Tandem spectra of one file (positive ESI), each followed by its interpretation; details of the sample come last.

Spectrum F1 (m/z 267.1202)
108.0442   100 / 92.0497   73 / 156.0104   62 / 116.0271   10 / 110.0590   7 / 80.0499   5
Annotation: No annotation. Retention 2.7 min.

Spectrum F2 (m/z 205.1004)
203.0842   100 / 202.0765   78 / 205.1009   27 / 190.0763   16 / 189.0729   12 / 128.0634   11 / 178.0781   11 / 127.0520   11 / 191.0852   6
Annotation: Ion formula C16H13+; adduct and structure open. Possibly formed in the source. Retention 4.7 min.

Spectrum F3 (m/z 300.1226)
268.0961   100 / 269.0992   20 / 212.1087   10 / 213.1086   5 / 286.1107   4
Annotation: Mass differences fit CH4O to 268.0961. Formula candidates: C17H18NO4+ 0.71. Top candidate: [M+H]+ of C17H17NO4. Retention 5.2 min.

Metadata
Mass spectrometer: maXis
Preparation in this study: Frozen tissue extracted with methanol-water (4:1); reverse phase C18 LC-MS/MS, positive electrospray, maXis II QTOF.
Run type: pooled QC
Method: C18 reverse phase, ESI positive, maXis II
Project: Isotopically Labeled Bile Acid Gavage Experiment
